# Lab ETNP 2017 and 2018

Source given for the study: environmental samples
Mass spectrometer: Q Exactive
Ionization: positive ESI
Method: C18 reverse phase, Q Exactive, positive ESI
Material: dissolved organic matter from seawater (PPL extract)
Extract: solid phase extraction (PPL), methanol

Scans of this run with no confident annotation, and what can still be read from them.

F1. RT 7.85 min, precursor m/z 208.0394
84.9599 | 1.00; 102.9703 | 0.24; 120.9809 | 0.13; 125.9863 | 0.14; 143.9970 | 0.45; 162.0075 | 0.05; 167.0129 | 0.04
Reads as calcium adduct ion (CaC7H10N3O2+).

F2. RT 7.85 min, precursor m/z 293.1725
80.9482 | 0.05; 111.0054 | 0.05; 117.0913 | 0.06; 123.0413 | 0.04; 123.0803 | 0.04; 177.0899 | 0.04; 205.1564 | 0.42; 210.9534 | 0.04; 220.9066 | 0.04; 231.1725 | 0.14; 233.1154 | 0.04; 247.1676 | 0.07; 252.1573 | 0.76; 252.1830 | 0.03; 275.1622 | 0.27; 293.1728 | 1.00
Likely formula C15H26O4 ([M+Na]+, ion C15H26NaO4+).
Peaks:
  293.1728: C15H26NaO4+ (precursor)
  275.1622: C15H24NaO3+
  247.1676: C14H24NaO2+
  233.1154: C12H18NaO3+
  231.1725: C14H24NaO+
  205.1564: C12H22NaO+
  123.0803: C8H11O+
  123.0413: C5H8NaO2+
  117.0913: C6H13O2+
  111.0054: C3H4NaO3+

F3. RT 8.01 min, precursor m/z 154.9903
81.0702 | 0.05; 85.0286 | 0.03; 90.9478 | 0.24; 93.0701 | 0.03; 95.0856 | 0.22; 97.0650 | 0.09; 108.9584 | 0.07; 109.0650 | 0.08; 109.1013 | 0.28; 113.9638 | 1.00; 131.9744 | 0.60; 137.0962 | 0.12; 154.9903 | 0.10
Reads as iron adduct ion (FeC4H7N2O+).

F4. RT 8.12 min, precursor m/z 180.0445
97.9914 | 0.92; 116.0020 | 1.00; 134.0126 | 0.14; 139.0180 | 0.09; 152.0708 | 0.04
Reads as calcium adduct ion (CaC6H10N3O+).

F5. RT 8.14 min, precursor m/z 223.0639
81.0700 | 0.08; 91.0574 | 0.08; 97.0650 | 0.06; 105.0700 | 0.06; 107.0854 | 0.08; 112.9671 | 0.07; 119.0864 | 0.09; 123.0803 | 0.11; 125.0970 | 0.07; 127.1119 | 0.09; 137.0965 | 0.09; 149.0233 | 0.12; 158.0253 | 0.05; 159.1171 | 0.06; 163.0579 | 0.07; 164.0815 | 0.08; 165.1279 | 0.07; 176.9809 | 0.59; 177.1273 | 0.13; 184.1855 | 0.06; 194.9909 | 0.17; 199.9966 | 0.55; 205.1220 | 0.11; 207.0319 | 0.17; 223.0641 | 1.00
Tentative composition C9H19S3+. A better scan would help confirm this.

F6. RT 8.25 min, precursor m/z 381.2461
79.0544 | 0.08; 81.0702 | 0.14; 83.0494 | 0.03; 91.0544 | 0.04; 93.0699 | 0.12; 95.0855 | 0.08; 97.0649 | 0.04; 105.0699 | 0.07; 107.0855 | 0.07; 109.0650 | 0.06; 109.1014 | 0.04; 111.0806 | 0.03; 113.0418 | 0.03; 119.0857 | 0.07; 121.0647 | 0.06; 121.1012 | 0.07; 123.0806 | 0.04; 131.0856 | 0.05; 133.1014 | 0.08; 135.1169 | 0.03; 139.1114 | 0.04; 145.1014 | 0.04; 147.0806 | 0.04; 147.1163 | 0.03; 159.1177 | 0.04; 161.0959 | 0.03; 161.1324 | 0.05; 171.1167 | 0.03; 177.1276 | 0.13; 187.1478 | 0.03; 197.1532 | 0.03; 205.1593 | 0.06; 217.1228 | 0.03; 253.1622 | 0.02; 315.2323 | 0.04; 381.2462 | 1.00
Ranked ion formulas (unconfirmed): C22H37O3S+ (score 0.57, explains 100%). Under C22H37O3S+: main product ions: 315.2323 C21H31O2+, 253.1622 C15H25OS+, 217.1228 C14H17O2+, 205.1593 C14H21O+, 197.1532 C12H21O2+, 187.1478 C14H19+, 177.1276 C12H17O+, 171.1167 C13H15+, 161.1324 C12H17+, 161.0959 C11H13O+, 159.1177 C12H15+, 147.1163 C11H15+, 147.0806 C10H11O+, 145.1014 C11H13+, 139.1114 C9H15O+, 135.1169 C10H15+, 133.1014 C10H13+, 131.0856 C10H11+, 123.0806 C8H11O+, 121.1012 C9H13+, 121.0647 C8H9O+, 119.0857 C9H11+, 113.0418 C6H9S+, 111.0806 C7H11O+, 109.1014 C8H13+, 109.0650 C7H9O+, 107.0855 C8H11+, 105.0699 C8H9+, 97.0649 C6H9O+, 95.0855 C7H11+, 93.0699 C7H9+, 91.0544 C7H7+, 83.0494 C5H7O+, 81.0702 C6H9+, 79.0544 C6H7+.

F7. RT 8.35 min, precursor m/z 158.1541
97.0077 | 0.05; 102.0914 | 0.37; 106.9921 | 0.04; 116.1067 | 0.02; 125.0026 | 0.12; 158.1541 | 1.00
Likely formula C9H19NO ([M+H]+, ion C9H20NO+).
Peaks:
  158.1541: C9H20NO+ (precursor)
  116.1067: C6H14NO+
  102.0914: C5H12NO+

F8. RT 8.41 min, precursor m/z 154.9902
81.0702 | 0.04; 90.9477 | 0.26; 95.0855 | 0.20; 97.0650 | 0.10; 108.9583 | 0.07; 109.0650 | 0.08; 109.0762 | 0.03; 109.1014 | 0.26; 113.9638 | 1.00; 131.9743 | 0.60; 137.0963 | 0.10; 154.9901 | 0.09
Reads as iron adduct ion (FeC4H7N2O+).
